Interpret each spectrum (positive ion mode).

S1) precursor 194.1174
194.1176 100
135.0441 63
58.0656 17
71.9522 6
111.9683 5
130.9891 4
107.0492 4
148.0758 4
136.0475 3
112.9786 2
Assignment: [M]+ of C11H16NO2; a weak lead is (4-carboxyphenyl)methyl-trimethylazanium, C[N+](C)(C)Cc1ccc(C(=O)O)cc1 or something close to it. RT = 217 s.
Peaks:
58.0656 C3H8N+
107.0492 C7H7O+ (loss of C4H9NO)
135.0441 C8H7O2+ (loss of C3H9N)
148.0758 C9H10NO+ (loss of C2H6O)
194.1176 C11H16NO2+ precursor
Candidates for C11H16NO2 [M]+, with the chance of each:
47% (4-carboxyphenyl)methyl-trimethylazanium, C[N+](C)(C)Cc1ccc(C(=O)O)cc1
6% (3-carboxyphenyl)methyl-trimethylazanium, C[N+](C)(C)Cc1cccc(C(=O)O)c1
47% not listed

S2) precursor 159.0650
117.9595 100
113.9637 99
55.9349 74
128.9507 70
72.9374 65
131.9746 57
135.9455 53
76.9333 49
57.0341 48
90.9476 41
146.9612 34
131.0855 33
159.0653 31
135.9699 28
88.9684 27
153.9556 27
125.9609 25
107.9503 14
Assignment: Ion formula probably C7H11O4+. A better scan would help confirm this. Some main peaks are unassigned, so the spectrum may be mixed. RT = 223 s

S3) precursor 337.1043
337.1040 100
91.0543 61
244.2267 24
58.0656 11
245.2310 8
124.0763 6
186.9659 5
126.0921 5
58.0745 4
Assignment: Ion formula probably C18H18NaO5+. RT = 216 s.
Peaks:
91.0543 C7H7+
337.1040 C18H18NaO5+ precursor

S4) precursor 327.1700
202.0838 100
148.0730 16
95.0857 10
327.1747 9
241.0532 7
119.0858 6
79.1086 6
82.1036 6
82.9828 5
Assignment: Fragments with one fitting formula: 119.0858 C9H11+, 95.0857 C7H11+. RT = 222 s

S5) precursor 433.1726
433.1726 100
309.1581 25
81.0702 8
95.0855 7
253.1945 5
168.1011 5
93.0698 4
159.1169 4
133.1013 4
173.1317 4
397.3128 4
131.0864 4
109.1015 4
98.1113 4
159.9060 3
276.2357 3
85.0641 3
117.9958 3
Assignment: Ion formula probably C23H26N2NaO5+. RT = 224 s.
Peaks:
81.0702 C6H9+
85.0641 C5H9O+
93.0698 C7H9+
95.0855 C7H11+
109.1015 C8H13+
131.0864 C10H11+
133.1013 C10H13+
159.1169 C12H15+
168.1011 C9H14NO2+
173.1317 C13H17+
253.1945 C19H25+
309.1581 C17H22N2NaO2+
433.1726 C23H26N2NaO5+ precursor

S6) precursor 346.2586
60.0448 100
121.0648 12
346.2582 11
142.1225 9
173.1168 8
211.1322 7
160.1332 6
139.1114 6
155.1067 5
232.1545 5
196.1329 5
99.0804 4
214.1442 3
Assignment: Ion C18H36NO5+, likely [M+H]+ of C18H35NO5; structure open. A better scan would help confirm this. RT = 224 s.
Peaks:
60.0448 C2H6NO+
99.0804 C6H11O+
121.0648 C8H9O+
139.1114 C9H15O+
142.1225 C8H16NO+
155.1067 C9H15O2+
160.1332 C8H18NO2+
173.1168 C9H17O3+
232.1545 C11H22NO4+
346.2582 C18H36NO5+ precursor

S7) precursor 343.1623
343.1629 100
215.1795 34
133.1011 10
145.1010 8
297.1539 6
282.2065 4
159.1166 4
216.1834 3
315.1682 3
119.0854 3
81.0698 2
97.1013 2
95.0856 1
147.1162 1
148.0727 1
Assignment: Ion formula probably C17H24N2NaO4+. A better scan would help confirm this. RT = 219 s.
Peaks:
81.0698 C6H9+
95.0856 C7H11+
97.1013 C7H13+
119.0854 C9H11+
133.1011 C10H13+
145.1010 C11H13+
159.1166 C12H15+
215.1795 C16H23+
315.1682 C16H24N2NaO3+ (loss of CO)
343.1629 C17H24N2NaO4+ precursor

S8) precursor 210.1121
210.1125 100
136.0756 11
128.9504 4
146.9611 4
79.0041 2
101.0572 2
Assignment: Ion C11H16NO3+, likely [M+H]+ of C11H15NO3; structure open. RT = 225 s

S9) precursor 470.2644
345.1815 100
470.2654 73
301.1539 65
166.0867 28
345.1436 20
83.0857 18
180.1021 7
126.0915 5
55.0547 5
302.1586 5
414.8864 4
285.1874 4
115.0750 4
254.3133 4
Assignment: Tentative formulas, best first: C26H36N3O5+, score 0.47. Fragments with one fitting formula: 166.0867 C9H12NO2+, 126.0915 C7H12NO+, 83.0857 C6H11+. RT = 218 s

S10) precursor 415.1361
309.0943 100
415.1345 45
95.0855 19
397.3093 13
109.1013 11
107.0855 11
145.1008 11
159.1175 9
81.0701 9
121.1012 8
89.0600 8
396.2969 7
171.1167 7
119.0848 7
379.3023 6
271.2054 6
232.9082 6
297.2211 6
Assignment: Ion formula probably C20H24NaO8+. RT = 214 s.
Peaks:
81.0701 C6H9+
89.0600 C4H9O2+
95.0855 C7H11+
107.0855 C8H11+
109.1013 C8H13+
119.0848 C9H11+
121.1012 C9H13+
145.1008 C11H13+
159.1175 C12H15+
171.1167 C13H15+
309.0943 C13H18NaO7+
415.1345 C20H24NaO8+ precursor

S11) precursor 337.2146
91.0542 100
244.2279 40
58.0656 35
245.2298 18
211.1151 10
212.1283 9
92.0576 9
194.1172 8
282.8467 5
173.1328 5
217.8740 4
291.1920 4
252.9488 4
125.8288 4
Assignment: Ion formula probably C21H30NaO2+. This ion alone may not settle the call. RT = 225 s.
Peaks:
91.0542 C7H7+
173.1328 C13H17+

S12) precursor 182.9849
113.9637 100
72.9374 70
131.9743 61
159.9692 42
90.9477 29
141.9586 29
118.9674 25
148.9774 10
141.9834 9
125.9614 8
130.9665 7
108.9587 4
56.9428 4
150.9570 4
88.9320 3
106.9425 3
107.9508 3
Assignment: Reads as inorganic or metal-containing ion. RT = 223 s

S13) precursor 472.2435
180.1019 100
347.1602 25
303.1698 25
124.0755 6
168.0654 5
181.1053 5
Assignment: Composition C25H34N3O6+; not identified further. A better scan would help confirm this. RT = 226 s.
Peaks:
124.0755 C7H10NO+
168.0654 C8H10NO3+
180.1019 C10H14NO2+
303.1698 C17H23N2O3+
347.1602 C18H23N2O5+

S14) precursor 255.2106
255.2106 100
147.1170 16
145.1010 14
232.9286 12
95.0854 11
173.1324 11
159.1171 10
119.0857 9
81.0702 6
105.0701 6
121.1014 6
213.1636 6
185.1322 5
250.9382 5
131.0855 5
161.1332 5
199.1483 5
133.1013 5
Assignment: Ion C19H27+, likely [M+H-2H2O]+ of C19H30O2; structure open. Likely class: Steroids and steroid derivatives. RT = 217 s.
Peaks:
81.0702 C6H9+
95.0854 C7H11+
105.0701 C8H9+
119.0857 C9H11+
121.1014 C9H13+
131.0855 C10H11+
133.1013 C10H13+
145.1010 C11H13+
147.1170 C11H15+
159.1171 C12H15+ (loss of C7H12)
161.1332 C12H17+ (loss of C7H10)
173.1324 C13H17+ (loss of C6H10)
185.1322 C14H17+ (loss of C5H10)
199.1483 C15H19+ (loss of C4H8)
213.1636 C16H21+ (loss of C3H6)
255.2106 C19H27+ precursor
Candidates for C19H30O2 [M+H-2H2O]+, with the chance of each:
8% CC12C=CCC1C1C(O)CC3CC(O)CCC3(C)C1CC2
3% CC12CCC3C(CCC4CC(O)CCC43C)C1C=CC2O (in silico)
89% not listed

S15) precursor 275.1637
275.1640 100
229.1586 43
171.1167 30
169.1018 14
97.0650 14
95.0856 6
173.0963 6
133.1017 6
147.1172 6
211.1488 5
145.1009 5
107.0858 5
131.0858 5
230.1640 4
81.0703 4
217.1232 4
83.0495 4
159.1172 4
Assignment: [M+H]+ of C17H22O3; a weak lead is CC12CCCC3(OC1=O)C2CC=C1CC(=O)CCC13C or something close to it. RT = 215 s.
Peaks:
81.0703 C6H9+
83.0495 C5H7O+
95.0856 C7H11+
97.0650 C6H9O+
107.0858 C8H11+
131.0858 C10H11+
133.1017 C10H13+
145.1009 C11H13+
147.1172 C11H15+
159.1172 C12H15+
169.1018 C13H13+
171.1167 C13H15+
173.0963 C12H13O+
211.1488 C16H19+ (loss of CH2O2 + H2O)
217.1232 C14H17O2+ (loss of C3H6O)
229.1586 C16H21O+ (loss of CH2O2)
275.1640 C17H23O3+ precursor
Candidates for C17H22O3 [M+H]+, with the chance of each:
15% CC12CCCC3(OC1=O)C2CC=C1CC(=O)CCC13C
7% CC1(C(=O)O)CCCC2(C)C3=CC(=O)CCC3=CCC12
6% CC12CCC(=O)C=C1CCC1C2=CCCC1(C)C(=O)O
5% CC1C(=O)CCC2(C)C1=CCC1(C(=O)O)CCCC=C21
67% not listed

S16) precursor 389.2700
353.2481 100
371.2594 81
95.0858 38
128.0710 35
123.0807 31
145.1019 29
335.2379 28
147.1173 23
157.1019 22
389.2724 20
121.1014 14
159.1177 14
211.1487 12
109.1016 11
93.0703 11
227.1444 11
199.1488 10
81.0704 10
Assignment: Likely CC(CCC(=O)O)C1CCC2C3C(O)C(O)C4CC(O)CCC4(C)C3CC(O)C12C or a close isomer (C24H40O6, [M+H-2H2O]+). RT = 218 s.
Peaks:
81.0704 C6H9+
93.0703 C7H9+
95.0858 C7H11+
109.1016 C8H13+
121.1014 C9H13+
123.0807 C8H11O+
145.1019 C11H13+
147.1173 C11H15+
157.1019 C12H13+
159.1177 C12H15+
199.1488 C15H19+
211.1487 C16H19+
335.2379 C24H31O+ (loss of 3 H2O)
353.2481 C24H33O2+ (loss of 2 H2O)
371.2594 C24H35O3+ (loss of H2O)
389.2724 C24H37O4+ precursor
Candidates, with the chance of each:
11% 3beta,7alpha,12alpha-Trihydroxychol-5-en-24-oic Acid, CC(CCC(=O)O)C1CCC2C3C(O)C=C4CC(O)CCC4(C)C3CC(O)C12C as [M+H-H2O]+
5% CC(CCC(=O)O)C1CCC2C3C(O)C(O)C4CC(O)CCC4(C)C3CC(O)C12C as [M+H-2H2O]+
4% CC(CCC(=O)O)C1CCC2C3C(=O)C(O)C4CC(O)CCC4(C)C3CCC12C as [M+H-H2O]+
80% not listed

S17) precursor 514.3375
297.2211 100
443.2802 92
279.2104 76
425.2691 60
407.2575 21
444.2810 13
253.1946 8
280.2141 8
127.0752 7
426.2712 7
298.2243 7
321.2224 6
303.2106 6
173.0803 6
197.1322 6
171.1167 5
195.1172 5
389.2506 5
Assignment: Ion C27H48NO8+, likely [M+NH4]+ of C27H44O8; structure open. RT = 213 s.
Peaks:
127.0752 C7H11O2+
171.1167 C13H15+
173.0803 C8H13O4+
195.1172 C15H15+
197.1322 C15H17+
253.1946 C19H25+
279.2104 C21H27+
425.2691 C27H37O4+ (loss of H11NO4)
443.2802 C27H39O5+ (loss of H9NO3)

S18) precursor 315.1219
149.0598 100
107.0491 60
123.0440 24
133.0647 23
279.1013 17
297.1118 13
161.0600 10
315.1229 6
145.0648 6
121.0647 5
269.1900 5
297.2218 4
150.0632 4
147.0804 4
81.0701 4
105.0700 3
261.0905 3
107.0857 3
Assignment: Ion C18H19O5+, likely [M+H]+ of C18H18O5; structure open. RT = 214 s.
Peaks:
107.0491 C7H7O+
121.0647 C8H9O+
123.0440 C7H7O2+
133.0647 C9H9O+
145.0648 C10H9O+
147.0804 C10H11O+
149.0598 C9H9O2+
161.0600 C10H9O2+
279.1013 C18H15O3+ (loss of 2 H2O)
297.1118 C18H17O4+ (loss of H2O)
315.1229 C18H19O5+ precursor
Candidates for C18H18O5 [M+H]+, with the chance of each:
23% 4-Hydroxyenterolactone, O=C1OCC(Cc2cccc(O)c2)C1Cc1ccc(O)c(O)c1
20% 4'-Hydroxyenterolactone, O=C1OCC(Cc2ccc(O)c(O)c2)C1Cc1cccc(O)c1
6% 5-Hydroxyenterolactone, O=C1OCC(Cc2cccc(O)c2)C1Cc1cc(O)cc(O)c1
5% 2'-Hydroxyenterolactone, O=C1OCC(Cc2cccc(O)c2O)C1Cc1cccc(O)c1
46% not listed

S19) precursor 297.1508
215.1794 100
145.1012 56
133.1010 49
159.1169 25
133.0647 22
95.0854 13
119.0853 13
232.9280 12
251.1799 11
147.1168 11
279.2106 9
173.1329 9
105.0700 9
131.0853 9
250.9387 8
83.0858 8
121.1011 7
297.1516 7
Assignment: Tentative formulas, best first: C16H25O3S+, score 0.37. Fragments with one fitting formula: 173.1329 C13H17+, 159.1169 C12H15+, 147.1168 C11H15+, 145.1012 C11H13+, 133.1010 C10H13+, 131.0853 C10H11+, 121.1011 C9H13+, 119.0853 C9H11+, 105.0700 C8H9+, 95.0854 C7H11+, 83.0858 C6H11+. RT = 219 s

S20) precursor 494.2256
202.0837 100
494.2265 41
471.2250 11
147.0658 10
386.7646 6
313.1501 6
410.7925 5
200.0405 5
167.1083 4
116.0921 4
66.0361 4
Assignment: Ion formula probably C25H33N3NaO6+. This ion alone may not settle the call. RT = 227 s.
Peaks:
147.0658 C6H11O4+
202.0837 C10H13NNaO2+
494.2265 C25H33N3NaO6+ precursor

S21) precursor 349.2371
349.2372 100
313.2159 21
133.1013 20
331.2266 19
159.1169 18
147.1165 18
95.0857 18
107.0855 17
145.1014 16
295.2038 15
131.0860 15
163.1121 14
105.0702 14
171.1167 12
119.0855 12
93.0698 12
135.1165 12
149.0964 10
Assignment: [M+H]+ of C21H32O4; best candidate, uncertain: Alfadolone, CC12CC(=O)C3C(CCC4CC(O)CCC43C)C1CCC2C(=O)CO. RT = 216 s.
Peaks:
93.0698 C7H9+
95.0857 C7H11+
105.0702 C8H9+
107.0855 C8H11+
119.0855 C9H11+
131.0860 C10H11+
133.1013 C10H13+
135.1165 C10H15+
145.1014 C11H13+
147.1165 C11H15+
149.0964 C10H13O+
159.1169 C12H15+
163.1121 C11H15O+
171.1167 C13H15+
313.2159 C21H29O2+ (loss of 2 H2O)
331.2266 C21H31O3+ (loss of H2O)
349.2372 C21H33O4+ precursor
Candidates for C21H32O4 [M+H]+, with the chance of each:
68% Alfadolone, CC12CC(=O)C3C(CCC4CC(O)CCC43C)C1CCC2C(=O)CO
9% CC(=O)C1(O)CCC2C3CCC4CC(O)CCC4(C)C3C(=O)CC21C
4% CC1(O)CCC2C(C1)C(=O)CC1C2CCC2(C)C(C(=O)CO)CCC12
19% not listed

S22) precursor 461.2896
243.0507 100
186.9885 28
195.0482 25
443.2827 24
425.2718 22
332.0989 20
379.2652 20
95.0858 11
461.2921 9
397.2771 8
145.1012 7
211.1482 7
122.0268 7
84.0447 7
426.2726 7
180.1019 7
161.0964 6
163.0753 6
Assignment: Composition C27H41O6+; not identified further. A better scan would help confirm this. Some main peaks are unassigned, so the spectrum may be mixed. RT = 224 s

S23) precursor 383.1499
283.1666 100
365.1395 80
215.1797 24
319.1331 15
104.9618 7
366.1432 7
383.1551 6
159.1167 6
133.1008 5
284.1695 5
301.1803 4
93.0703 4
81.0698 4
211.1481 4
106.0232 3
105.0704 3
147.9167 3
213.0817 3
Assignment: Ion formula probably C17H28NaO6S+. RT = 219 s.
Peaks:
81.0698 C6H9+
93.0703 C7H9+
104.9618 H2NaO3S+
133.1008 C10H13+
159.1167 C12H15+
215.1797 C16H23+
319.1331 C16H24NaO3S+ (loss of CH2O2 + H2O)
365.1395 C17H26NaO5S+ (loss of H2O)

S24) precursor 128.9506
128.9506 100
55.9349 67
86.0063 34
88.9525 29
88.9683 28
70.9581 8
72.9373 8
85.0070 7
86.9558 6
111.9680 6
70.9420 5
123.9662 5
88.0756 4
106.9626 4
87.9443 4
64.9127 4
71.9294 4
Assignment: Reads as inorganic or metal-containing ion. RT = 223 s

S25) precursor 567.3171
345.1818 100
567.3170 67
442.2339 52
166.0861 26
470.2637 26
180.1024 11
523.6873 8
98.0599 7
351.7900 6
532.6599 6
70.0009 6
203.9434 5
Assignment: Tentative formulas, best first: C31H43N4O6+, score 0.12. Fragments with one fitting formula: 98.0599 C5H8NO+. RT = 213 s

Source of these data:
Sample origin: Rattus norvegicus
MS platform: Q Exactive
Preparation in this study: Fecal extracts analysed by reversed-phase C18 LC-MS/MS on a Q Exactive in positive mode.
Material: feces
Setting: normal light-dark cycle
Treatment: control diet
Dataset: ONR Primary - Rat - fecal
MassIVE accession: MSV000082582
